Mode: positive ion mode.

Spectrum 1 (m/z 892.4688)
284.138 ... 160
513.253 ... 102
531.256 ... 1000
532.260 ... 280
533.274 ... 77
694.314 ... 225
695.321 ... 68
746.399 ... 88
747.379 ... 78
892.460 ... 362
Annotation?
[M+H]+ of C44H61N9O11; probably CC(C)C(N)C(=O)NC(C(=O)NC(Cc1ccc(O)cc1)C(=O)N1CCCC1C(=O)NC(Cc1c[nH]c2ccccc12)C(=O)NC(C(=O)NC(CCC(N)=O)C(=O)O)C(C)O)C(C)C or a near isomer. Class: Polypeptides. Eluted at 212 s.
Ranked candidates for C44H61N9O11 [M+H]+: CC(C)C(N)C(=O)NC(C(=O)NC(Cc1ccc(O)cc1)C(=O)N1CCCC1C(=O)NC(Cc1c[nH]c2ccccc12)C(=O)NC(C(=O)NC(CCC(N)=O)C(=O)O)C(C)O)C(C)C (74%); something else (26%)

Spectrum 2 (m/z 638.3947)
183.149 ... 130 [C10H19N2O+]
186.124 ... 204
211.143 ... 192 [C11H19N2O2+]
214.118 ... 143 [C9H16N3O3+]
215.139 ... 1000 [C10H19N2O3+]
216.143 ... 95
227.102 ... 65
311.172 ... 163
425.275 ... 265
530.276 ... 80
Which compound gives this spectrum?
Likely formula C30H51N7O8 ([M+H]+, ion C30H52N7O8+). Class: Polypeptides. A better scan would help confirm this. Eluted at 213 s.

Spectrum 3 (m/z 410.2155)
103.052 ... 69 [C8H7+]
104.051 ... 197 [C4H10NS+]
120.081 ... 1000 [C8H10N+]
121.083 ... 106
130.063 ... 86 [C9H8N+]
132.078 ... 284
158.097 ... 81
206.099 ... 271 [C12H16NS+]
251.121 ... 166 [C13H19N2OS+]
279.170 ... 64
Annotation?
Likely formula C20H31N3O4S ([M+H]+, ion C20H32N3O4S+). A better scan would help confirm this. Eluted at 217 s.
Ranked candidates for C20H31N3O4S [M+H]+: Met-Phe-Leu, CSCCC(N)C(=O)NC(Cc1ccccc1)C(=O)NC(CC(C)C)C(=O)O (44%); Met-Phe-Ile, CCC(C)C(NC(=O)C(Cc1ccccc1)NC(=O)C(N)CCSC)C(=O)O (5%); something else (51%)

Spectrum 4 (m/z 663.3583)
70.062 ... 95
136.074 ... 167
171.147 ... 142 [C9H19N2O+]
199.142 ... 116 [C10H19N2O2+]
205.096 ... 150 [C11H13N2O2+]
261.126 ... 124
302.148 ... 1000 [C16H20N3O3+]
303.158 ... 169
465.214 ... 219 [C25H29N4O5+]
622.029 ... 138
Identity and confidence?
Tentatively Tynorphin, CC(C)C(N)C(=O)NC(C(=O)NC(Cc1ccc(O)cc1)C(=O)N1CCCC1C(=O)NC(Cc1c[nH]c2ccccc12)C(=O)O)C(C)C or a related isomer (C35H46N6O7, [M+H]+). A better scan would help confirm this. Eluted at 224 s.
Ranked candidates for C35H46N6O7 [M+H]+: Tynorphin, CC(C)C(N)C(=O)NC(C(=O)NC(Cc1ccc(O)cc1)C(=O)N1CCCC1C(=O)NC(Cc1c[nH]c2ccccc12)C(=O)O)C(C)C (56%); something else (44%)

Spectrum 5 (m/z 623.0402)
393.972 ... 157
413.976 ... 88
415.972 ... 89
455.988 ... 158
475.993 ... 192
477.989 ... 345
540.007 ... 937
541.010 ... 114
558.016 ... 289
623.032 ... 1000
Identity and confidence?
Reads as inorganic or metal-containing ion. A better scan would help confirm this. Eluted at 224 s.

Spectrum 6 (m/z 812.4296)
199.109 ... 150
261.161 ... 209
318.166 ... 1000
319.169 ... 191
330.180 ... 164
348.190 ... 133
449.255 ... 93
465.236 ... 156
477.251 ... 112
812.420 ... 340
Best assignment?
Tentative composition C40H58N7O11+. Eluted at 226 s.
Ranked candidates for C40H57N7O11 [M+H]+: CC(C)CC(NC(=O)C(N)Cc1ccccc1)C(=O)NC(CO)C(=O)NC(Cc1ccccc1)C(=O)N1CCCC1C(=O)NC(C(=O)NC(C(=O)O)C(C)O)C(C)O (in silico) (13%); something else (87%)

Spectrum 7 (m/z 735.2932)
203.052 ... 327
451.209 ... 237
493.221 ... 91
495.201 ... 108
511.230 ... 351
512.236 ... 162
555.219 ... 576 [C28H36NaO10+]
556.222 ... 227
691.292 ... 210 [C33H48NaO14+]
735.283 ... 1000 [precursor]
Identity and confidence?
Tentatively Nomilinic acid glycoside, CC(=O)OC(CC(=O)O)C1(C)C(C(C)(C)O)CC(=O)C2(C)C1CCC(C)(C(OC1OC(CO)C(O)C(O)C1O)c1ccoc1)C21OC1C(=O)O or a related isomer (C34H48O16, [M+Na]+). Eluted at 227 s.
Ranked candidates for C34H48O16 [M+Na]+: Nomilinic acid glycoside, CC(=O)OC(CC(=O)O)C1(C)C(C(C)(C)O)CC(=O)C2(C)C1CCC(C)(C(OC1OC(CO)C(O)C(O)C1O)c1ccoc1)C21OC1C(=O)O (15%); something else (85%)

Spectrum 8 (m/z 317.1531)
106.065 ... 261 [C7H8N+]
132.077 ... 101
134.059 ... 519 [C8H8NO+]
135.065 ... 102
136.076 ... 198 [C8H10NO+]
148.075 ... 1000 [C9H10NO+]
149.081 ... 147
166.086 ... 546 [C9H12NO2+]
176.069 ... 364 [C10H10NO2+]
194.081 ... 452 [C10H12NO3+]
Which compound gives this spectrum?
Likely formula C17H20N2O4 ([M+H]+, ion C17H21N2O4+). Eluted at 232 s.
Ranked candidates for C17H20N2O4 [M+H]+: Cc1c(C=O)[nH]c(Cc2[nH]c(C=O)c(C)c2CCC(=O)O)c1C (in silico) (13%); Cc1c(C=O)[nH]c(Cc2[nH]c(C=O)c(CCC(=O)O)c2C)c1C (in silico) (3%); something else (84%)

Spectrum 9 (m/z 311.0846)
65.038 ... 65 [C5H5+]
92.049 ... 433 [C6H6N+]
108.044 ... 680 [C6H6NO+]
141.053 ... 107 [C7H9O3+]
154.060 ... 165 [C6H8N3O2+]
155.068 ... 70
156.011 ... 227 [C6H6NO2S+]
156.076 ... 1000 [C6H10N3O2+]
173.058 ... 131
245.103 ... 65 [C12H13N4O2+]
Best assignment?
Tentatively Sulfadimethoxine, COc1cc(NS(=O)(=O)c2ccc(N)cc2)nc(OC)n1 (C12H14N4O4S, [M+H]+). Class: Benzene and substituted derivatives. A better scan would help confirm this. Eluted at 233 s.
Ranked candidates for C12H14N4O4S [M+H]+: Sulfadimethoxine, COc1cc(NS(=O)(=O)c2ccc(N)cc2)nc(OC)n1 (69%); Sulfadoxine, COc1ncnc(NS(=O)(=O)c2ccc(N)cc2)c1OC (7%); sulphamoprine, COc1cc(OC)nc(NS(=O)(=O)c2ccc(N)cc2)n1 (5%); something else (19%)

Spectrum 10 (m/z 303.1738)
94.065 ... 82 [C6H8N+]
120.081 ... 261 [C8H10N+]
121.088 ... 296
124.075 ... 436 [C7H10NO+]
136.074 ... 63 [C8H10NO+]
138.090 ... 243 [C8H12NO+]
162.054 ... 71 [C9H8NO2+]
162.091 ... 70 [C10H12NO+]
180.102 ... 1000 [C10H14NO2+]
229.130 ... 56 [C14H17N2O+]
Identity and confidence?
Tentative composition C17H23N2O3+. Eluted at 233 s.

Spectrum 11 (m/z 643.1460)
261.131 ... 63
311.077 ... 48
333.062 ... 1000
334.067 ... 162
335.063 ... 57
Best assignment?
Tentative composition C24H28N8NaO8S2+. Eluted at 233 s.
Ranked candidates for C12H14N4O4S [2M+Na]+: Sulfadoxine, COc1ncnc(NS(=O)(=O)c2ccc(N)cc2)c1OC (30%); Sulfadimethoxine, COc1cc(NS(=O)(=O)c2ccc(N)cc2)nc(OC)n1 (6%); something else (64%)

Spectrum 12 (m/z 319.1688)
106.064 ... 165 [C7H8N+]
124.075 ... 88 [C7H10NO+]
134.059 ... 298 [C8H8NO+]
136.075 ... 79 [C8H10NO+]
148.075 ... 1000 [C9H10NO+]
149.082 ... 83
166.086 ... 442 [C9H12NO2+]
167.089 ... 68
176.069 ... 140 [C10H10NO2+]
194.081 ... 327 [C10H12NO3+]
What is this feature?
Likely formula C17H22N2O4 ([M+H]+, ion C17H23N2O4+). Eluted at 234 s.

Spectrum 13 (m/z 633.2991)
345.142 ... 177
436.186 ... 106
450.203 ... 209
465.222 ... 210
491.201 ... 99 [C29H31O7+]
508.209 ... 794
509.215 ... 1000 [C29H33O8+]
510.220 ... 308
631.267 ... 110
633.297 ... 89
Identity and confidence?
Tentative composition C34H41N4O8+. Eluted at 241 s.

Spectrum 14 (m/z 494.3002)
123.044 ... 46 [C7H7O2+]
124.073 ... 48 [C7H10NO+]
166.089 ... 48 [C6H16NO2S+]
180.103 ... 65
396.327 ... 337 [C27H42NO+]
397.328 ... 102
414.336 ... 1000 [C27H44NO2+]
415.340 ... 324
416.342 ... 57
477.223 ... 43
What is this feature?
Likely formula C27H43NO5S ([M+H]+, ion C27H44NO5S+). Eluted at 253 s.

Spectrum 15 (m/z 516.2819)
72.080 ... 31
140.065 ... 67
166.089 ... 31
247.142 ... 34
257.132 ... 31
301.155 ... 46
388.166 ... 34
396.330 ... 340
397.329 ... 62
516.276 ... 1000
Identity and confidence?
Tentative composition C27H43NNaO5S+. Another ion of the same compound would help confirm this. Eluted at 253 s.

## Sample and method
Organism: Homo sapiens
Instrument: maXis
Preparation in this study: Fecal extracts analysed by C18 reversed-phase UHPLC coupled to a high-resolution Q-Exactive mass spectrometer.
Clinical group: Crohn's disease
Material: feces
Data set: IBD Severity Part 2 Human Samples
Keywords: Human, IBD, Fecal, Serum
